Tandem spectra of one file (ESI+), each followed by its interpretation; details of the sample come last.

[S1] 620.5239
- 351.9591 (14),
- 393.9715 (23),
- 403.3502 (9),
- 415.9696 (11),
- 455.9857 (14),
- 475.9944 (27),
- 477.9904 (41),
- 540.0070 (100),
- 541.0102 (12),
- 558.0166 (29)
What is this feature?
Tentative composition C38H70NO5+. Much of the strong signal is not assigned to this ion. Retention 10.1 min.

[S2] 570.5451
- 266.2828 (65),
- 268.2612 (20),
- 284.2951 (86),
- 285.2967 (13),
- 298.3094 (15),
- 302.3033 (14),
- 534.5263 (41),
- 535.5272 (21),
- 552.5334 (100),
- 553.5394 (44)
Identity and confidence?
Probably Cer 35:0;O3, C35H71NO4, as [M+H]+. This scan alone may not settle the call. (p = 0.71). Retention 10.3 min.
Peak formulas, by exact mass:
- 284.2951: C18H38NO+
- 298.3094: C19H40NO+
- 534.5263: C35H68NO2+ loss of 2 H2O
- 552.5334: C35H70NO3+ loss of H2O

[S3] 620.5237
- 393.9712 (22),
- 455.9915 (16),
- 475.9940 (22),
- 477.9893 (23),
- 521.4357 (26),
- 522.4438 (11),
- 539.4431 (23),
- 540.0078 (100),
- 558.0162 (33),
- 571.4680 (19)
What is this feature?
Tentative composition C38H70NO5+. Much of the strong signal is not assigned to this ion. Retention 10.3 min.

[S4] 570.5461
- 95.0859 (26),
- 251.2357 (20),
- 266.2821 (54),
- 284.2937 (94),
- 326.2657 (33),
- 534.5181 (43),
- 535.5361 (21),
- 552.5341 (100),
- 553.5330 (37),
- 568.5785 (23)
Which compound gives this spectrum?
The ion is C35H72NO4+. This scan alone may not settle the call. Retention 10.3 min.

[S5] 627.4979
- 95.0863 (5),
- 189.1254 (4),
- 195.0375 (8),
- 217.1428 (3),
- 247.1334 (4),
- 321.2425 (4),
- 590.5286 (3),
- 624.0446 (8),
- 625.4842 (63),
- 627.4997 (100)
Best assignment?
Tentative composition C40H67O5+. Retention 10.5 min.

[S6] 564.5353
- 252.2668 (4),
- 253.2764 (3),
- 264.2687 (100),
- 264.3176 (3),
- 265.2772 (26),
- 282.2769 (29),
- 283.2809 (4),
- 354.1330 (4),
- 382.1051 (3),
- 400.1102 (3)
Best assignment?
Tentatively the lipid Cer 36:2;O2 (C36H69NO3, [M+H]+). This scan alone may not settle the call. (p = 0.54). Retention 10.6 min.
Peak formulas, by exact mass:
- 264.2687: C18H34N+

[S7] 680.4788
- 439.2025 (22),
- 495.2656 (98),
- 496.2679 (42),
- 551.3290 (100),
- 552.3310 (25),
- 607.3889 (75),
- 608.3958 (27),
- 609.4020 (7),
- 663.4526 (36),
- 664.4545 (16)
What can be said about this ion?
[M+NH4]+ of C42H63O4P, probably Tris(2,4-di-tert-butylphenyl)phosphate, CC(C)(C)c1ccc(OP(=O)(Oc2ccc(C(C)(C)C)cc2C(C)(C)C)Oc2ccc(C(C)(C)C)cc2C(C)(C)C)c(C(C)(C)C)c1. Class: Organic phosphoric acids and derivatives. (p = 0.80). Retention 10.8 min.
Candidates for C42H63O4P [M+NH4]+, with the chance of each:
- Tris(2,4-di-tert-butylphenyl)phosphate, CC(C)(C)c1ccc(OP(=O)(Oc2ccc(C(C)(C)C)cc2C(C)(C)C)Oc2ccc(C(C)(C)C)cc2C(C)(C)C)c(C(C)(C)C)c1, p=80%
- none of these, p=20%
Peak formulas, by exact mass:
- 439.2025: C26H32O4P+
- 495.2656: C30H40O4P+ loss of C12H27N
- 551.3290: C34H48O4P+ loss of C8H19N
- 607.3889: C38H56O4P+ loss of C4H11N
- 663.4526: C42H64O4P+ loss of NH3

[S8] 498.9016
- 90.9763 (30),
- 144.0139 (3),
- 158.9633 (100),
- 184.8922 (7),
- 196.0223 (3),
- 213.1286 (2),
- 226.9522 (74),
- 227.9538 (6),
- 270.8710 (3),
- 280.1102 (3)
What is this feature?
Likely salt cluster ion: C7H3O10F6Na6+. (p = 0.96). Retention 12.1 min.

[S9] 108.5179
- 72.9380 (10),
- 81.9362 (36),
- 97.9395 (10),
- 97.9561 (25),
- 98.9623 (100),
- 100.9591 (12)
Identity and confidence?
Reads as inorganic or metal-containing ion. (p = 0.80). Retention 12.2 min.

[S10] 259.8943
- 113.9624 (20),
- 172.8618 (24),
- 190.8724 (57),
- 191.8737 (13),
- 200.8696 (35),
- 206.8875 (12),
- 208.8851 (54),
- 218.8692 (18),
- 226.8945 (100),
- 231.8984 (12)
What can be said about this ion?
Reads as inorganic or metal-containing ion. (p = 0.80). Retention 12.3 min.

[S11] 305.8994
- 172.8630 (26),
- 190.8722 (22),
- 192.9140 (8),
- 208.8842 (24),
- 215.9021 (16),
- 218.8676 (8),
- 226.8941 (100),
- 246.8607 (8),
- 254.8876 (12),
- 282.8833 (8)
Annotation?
Reads as inorganic or metal-containing ion. (p = 0.80). Retention 12.3 min.

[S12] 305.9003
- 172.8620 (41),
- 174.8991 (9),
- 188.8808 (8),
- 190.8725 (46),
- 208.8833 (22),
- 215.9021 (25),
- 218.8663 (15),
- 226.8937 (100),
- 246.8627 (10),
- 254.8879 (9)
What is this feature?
Reads as inorganic or metal-containing ion. (p = 0.80). Retention 12.3 min.

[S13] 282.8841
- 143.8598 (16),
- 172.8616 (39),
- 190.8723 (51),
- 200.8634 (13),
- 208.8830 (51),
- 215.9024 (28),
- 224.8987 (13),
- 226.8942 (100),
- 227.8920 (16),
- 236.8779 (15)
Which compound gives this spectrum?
Reads as inorganic or metal-containing ion. (p = 0.80). Retention 12.4 min.

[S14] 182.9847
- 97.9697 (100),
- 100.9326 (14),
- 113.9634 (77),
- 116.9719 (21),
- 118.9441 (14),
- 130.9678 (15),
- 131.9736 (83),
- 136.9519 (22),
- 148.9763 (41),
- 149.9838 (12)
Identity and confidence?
Reads as inorganic or metal-containing ion. (p = 0.80). Retention 12.4 min.

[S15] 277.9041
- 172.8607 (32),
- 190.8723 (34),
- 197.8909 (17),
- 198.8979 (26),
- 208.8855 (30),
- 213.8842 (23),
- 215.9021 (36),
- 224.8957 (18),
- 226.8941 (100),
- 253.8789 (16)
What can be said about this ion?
Reads as inorganic or metal-containing ion. (p = 0.80). Retention 12.4 min.

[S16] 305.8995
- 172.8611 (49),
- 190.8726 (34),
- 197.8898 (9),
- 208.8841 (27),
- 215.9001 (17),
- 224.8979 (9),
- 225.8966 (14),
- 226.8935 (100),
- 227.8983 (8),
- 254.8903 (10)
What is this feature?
Reads as inorganic or metal-containing ion. (p = 0.80). Retention 12.5 min.

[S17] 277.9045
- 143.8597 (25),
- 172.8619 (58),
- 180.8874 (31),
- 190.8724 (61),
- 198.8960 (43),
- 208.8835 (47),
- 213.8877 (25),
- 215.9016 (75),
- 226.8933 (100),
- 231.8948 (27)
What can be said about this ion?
Reads as inorganic or metal-containing ion. (p = 0.80). Retention 12.5 min.

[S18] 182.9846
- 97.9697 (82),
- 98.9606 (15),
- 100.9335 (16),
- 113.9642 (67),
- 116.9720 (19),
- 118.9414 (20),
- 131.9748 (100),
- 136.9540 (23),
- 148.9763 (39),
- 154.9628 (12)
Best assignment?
Reads as inorganic or metal-containing ion. (p = 0.80). Retention 12.5 min.

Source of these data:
Source: Mus musculus
Mass spectrometer: impact
Material: caecum tissue
Health: healthy
Method: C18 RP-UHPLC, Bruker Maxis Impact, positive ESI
Extract: methanol-water (1:1)
Data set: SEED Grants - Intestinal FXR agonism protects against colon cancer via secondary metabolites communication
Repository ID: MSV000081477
